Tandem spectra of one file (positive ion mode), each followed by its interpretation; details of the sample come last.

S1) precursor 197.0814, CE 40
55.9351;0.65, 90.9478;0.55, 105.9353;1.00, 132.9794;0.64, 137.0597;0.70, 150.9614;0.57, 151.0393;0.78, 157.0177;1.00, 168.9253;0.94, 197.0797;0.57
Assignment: Neutral losses: C2H6O to 151.0393, C2H4O2 to 137.0597. No formula scored well. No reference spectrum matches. The spectrum may be mixed. RT = 175 s

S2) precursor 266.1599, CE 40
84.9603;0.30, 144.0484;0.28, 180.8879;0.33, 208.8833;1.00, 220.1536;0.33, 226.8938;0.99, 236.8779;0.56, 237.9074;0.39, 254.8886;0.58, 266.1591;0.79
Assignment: Tentative composition C11H24NO6+. This spectrum alone may not be enough to confirm it. Much of the strong signal is not assigned to this ion. The spectrum may be mixed. RT = 175 s

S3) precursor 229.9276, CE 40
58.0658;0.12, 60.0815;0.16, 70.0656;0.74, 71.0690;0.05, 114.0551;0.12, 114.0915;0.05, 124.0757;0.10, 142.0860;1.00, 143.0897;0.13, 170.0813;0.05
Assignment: No formula scored well. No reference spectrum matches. The spectrum may be mixed. RT = 175 s

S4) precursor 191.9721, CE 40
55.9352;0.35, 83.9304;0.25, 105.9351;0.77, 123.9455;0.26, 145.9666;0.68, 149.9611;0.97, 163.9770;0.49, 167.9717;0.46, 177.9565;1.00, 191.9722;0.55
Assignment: Reads as inorganic or metal-containing ion. (p = 0.80) The spectrum may be mixed. RT = 174 s

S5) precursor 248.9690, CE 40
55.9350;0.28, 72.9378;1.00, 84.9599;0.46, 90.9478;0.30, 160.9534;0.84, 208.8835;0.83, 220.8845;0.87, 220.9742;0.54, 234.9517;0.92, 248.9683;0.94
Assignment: Reads as inorganic or metal-containing ion. (p = 0.80) The spectrum may be mixed. RT = 177 s

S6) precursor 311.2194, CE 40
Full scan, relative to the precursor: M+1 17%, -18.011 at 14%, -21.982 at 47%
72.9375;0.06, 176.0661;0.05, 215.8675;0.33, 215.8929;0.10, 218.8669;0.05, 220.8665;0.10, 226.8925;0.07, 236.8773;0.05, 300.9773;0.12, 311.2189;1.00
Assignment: Tentative composition C16H32NaO4+. This ion alone may not settle the call. RT = 176 s

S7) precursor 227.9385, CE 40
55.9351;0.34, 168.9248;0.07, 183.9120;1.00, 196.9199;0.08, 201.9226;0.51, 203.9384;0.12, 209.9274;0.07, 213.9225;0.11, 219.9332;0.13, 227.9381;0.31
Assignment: Reads as inorganic or metal-containing ion. (p = 0.80). RT = 177 s

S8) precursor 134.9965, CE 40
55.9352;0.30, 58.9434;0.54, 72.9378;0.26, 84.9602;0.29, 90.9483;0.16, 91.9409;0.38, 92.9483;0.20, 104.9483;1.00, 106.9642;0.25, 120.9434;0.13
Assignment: Reads as inorganic or metal-containing ion. (p = 0.80) The spectrum may be mixed. RT = 176 s

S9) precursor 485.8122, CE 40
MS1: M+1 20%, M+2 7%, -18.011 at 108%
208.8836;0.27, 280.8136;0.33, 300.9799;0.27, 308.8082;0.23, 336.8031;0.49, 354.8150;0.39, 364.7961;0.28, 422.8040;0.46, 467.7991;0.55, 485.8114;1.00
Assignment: Reads as inorganic or metal-containing ion. (p = 0.80). RT = 174 s

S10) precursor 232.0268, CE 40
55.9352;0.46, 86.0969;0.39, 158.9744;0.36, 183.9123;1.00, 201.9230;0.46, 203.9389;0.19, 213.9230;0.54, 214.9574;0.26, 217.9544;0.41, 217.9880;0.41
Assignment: Reads as inorganic or metal-containing ion. (p = 0.80) The spectrum may be mixed. RT = 176 s

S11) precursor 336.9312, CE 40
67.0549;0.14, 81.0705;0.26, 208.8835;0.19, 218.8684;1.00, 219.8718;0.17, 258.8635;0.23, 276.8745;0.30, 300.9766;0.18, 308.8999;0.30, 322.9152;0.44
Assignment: Reads as inorganic or metal-containing ion. (p = 0.80) The spectrum may be mixed. RT = 176 s

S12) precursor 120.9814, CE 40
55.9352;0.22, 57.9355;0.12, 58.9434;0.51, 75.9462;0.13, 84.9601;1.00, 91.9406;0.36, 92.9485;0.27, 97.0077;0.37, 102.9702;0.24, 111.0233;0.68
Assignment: Reads as inorganic or metal-containing ion. (p = 0.80) The spectrum may be mixed. RT = 176 s

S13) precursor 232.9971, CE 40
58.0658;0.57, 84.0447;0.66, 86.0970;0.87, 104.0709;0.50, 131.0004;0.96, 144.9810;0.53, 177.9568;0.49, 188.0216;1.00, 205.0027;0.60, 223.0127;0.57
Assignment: Neutral losses: CO to 205.0027. Low-mass fragments fit 84.0447 C4H6NO+. No formula scored well. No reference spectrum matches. The spectrum may be mixed. RT = 177 s

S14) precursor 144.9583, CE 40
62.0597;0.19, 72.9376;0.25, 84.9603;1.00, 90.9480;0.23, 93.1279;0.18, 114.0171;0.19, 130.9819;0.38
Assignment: Reads as inorganic or metal-containing ion. (p = 0.80) The spectrum may be mixed. RT = 178 s

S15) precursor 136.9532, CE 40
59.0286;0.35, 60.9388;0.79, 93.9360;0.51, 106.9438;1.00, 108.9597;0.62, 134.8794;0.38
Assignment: Reads as inorganic or metal-containing ion. (p = 0.80) The spectrum may be mixed. RT = 177 s

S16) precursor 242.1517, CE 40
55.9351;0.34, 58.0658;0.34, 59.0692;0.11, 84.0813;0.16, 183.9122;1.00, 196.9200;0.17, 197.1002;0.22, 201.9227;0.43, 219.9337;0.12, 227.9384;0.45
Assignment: Low-mass fragments fit 84.0813 C5H10N+, 58.0658 C3H8N+. No formula scored well. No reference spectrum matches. The spectrum may be mixed. RT = 178 s

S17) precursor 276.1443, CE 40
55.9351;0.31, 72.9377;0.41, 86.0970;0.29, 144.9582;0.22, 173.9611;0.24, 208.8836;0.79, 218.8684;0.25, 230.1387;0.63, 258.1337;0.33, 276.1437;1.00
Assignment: Likely calcium adduct ion: CaC7H25N4O3Na+. (p = 0.53) The spectrum may be mixed. RT = 175 s

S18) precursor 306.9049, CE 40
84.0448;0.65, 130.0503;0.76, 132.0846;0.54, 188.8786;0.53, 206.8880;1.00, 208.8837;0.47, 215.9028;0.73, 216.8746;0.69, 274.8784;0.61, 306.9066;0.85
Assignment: Reads as inorganic or metal-containing ion. (p = 0.65) The spectrum may be mixed. RT = 175 s

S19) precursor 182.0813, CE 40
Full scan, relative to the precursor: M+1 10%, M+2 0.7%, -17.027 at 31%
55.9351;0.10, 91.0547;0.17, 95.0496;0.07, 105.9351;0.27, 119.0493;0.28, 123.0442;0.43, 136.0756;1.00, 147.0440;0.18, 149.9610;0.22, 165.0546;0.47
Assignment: Likely Tyrosine, NC(Cc1ccc(O)cc1)C(=O)O (C9H11NO3, [M+H]+). Class: Carboxylic acids and derivatives. (p = 0.72). RT = 176 s.
Ranked candidates for C9H11NO3 [M+H]+: Tyrosine, NC(Cc1ccc(O)cc1)C(=O)O (72%); other (28%)
Peaks: 165.0546 C9H9O3+; 147.0440 C9H7O2+; 136.0756 C8H10NO+ tyrosine immonium; 123.0442 C7H7O2+; 119.0493 C8H7O+; 95.0496 C6H7O+ from *c1ccc(O)cc1; 91.0547 C7H7+ benzyl/tropylium

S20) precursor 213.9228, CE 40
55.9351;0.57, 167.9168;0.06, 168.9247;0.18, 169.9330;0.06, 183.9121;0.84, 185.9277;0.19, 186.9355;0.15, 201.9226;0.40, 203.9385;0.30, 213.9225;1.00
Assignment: Reads as inorganic or metal-containing ion. (p = 0.80). RT = 175 s

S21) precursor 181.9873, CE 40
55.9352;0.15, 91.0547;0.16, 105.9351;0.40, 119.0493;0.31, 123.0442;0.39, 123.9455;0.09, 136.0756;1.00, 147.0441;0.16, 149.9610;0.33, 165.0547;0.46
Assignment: Reads as inorganic or metal-containing ion. (p = 0.80) The spectrum may be mixed. RT = 175 s

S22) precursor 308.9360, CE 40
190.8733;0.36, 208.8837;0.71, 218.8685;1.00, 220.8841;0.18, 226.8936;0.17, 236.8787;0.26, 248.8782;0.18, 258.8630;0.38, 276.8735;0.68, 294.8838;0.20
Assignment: Reads as inorganic or metal-containing ion. (p = 0.80) The spectrum may be mixed. RT = 176 s

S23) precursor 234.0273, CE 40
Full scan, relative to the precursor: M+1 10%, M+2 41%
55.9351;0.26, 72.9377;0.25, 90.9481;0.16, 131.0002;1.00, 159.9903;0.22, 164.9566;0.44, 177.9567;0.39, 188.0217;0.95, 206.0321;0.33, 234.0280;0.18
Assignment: Reads as inorganic or metal-containing ion. This scan alone may not settle the call. (p = 0.78). RT = 175 s

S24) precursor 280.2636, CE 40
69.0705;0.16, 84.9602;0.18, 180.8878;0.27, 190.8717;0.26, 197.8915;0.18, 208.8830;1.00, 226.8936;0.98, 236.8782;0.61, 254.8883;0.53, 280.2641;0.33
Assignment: Tentative composition C18H34NO+. This spectrum alone may not be enough to confirm it. Much of the strong signal is not assigned to this ion. The spectrum may be mixed. RT = 176 s

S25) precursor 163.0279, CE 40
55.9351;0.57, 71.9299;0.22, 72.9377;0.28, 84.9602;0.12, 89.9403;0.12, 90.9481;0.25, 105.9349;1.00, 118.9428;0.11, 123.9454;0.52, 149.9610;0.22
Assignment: Reads as inorganic or metal-containing ion. (p = 0.80) The spectrum may be mixed. RT = 175 s

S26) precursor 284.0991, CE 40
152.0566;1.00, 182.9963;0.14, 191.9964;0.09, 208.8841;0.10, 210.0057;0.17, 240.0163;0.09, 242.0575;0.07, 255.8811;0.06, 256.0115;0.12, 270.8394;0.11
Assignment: Tentative composition C10H14N5O5+. (p = 0.87) The spectrum may be mixed. RT = 176 s.
Ranked candidates for C10H13N5O5 [M+H]+: Crotonoside, Nc1nc(O)nc2c1ncn2C1OC(CO)C(O)C1O (14%); Guanosine, Nc1nc2c(ncn2C2OC(CO)C(O)C2O)c(=O)[nH]1 (9%); other (77%)
Peaks: 152.0566 C5H6N5O+

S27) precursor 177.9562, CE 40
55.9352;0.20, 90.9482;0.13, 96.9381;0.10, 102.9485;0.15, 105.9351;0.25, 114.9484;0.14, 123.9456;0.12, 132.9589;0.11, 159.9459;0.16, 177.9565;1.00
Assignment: Reads as inorganic or metal-containing ion. (p = 0.80). RT = 176 s

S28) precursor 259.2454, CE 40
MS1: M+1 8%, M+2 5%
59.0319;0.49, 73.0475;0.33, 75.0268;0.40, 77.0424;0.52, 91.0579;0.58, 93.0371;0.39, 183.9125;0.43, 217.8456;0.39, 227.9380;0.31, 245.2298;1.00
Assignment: No formula scored well. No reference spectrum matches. RT = 179 s

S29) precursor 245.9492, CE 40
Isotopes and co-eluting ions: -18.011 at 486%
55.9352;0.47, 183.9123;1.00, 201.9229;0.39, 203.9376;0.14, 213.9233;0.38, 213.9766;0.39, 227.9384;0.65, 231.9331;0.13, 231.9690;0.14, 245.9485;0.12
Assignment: Reads as inorganic or metal-containing ion. (p = 0.80). RT = 175 s

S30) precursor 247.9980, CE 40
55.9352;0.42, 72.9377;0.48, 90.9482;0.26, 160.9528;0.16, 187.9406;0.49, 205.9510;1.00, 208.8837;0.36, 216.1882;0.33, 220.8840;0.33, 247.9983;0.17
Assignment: Reads as inorganic or metal-containing ion. (p = 0.80) The spectrum may be mixed. RT = 175 s

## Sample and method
Organism: Triticum aestivum
Acquired on: Thermo Q Exactive HF-X Orbitrap
Extract: 80% methanol
Material: grain
Method: positive polarity, C18
Strain: Zhoumai 22
Run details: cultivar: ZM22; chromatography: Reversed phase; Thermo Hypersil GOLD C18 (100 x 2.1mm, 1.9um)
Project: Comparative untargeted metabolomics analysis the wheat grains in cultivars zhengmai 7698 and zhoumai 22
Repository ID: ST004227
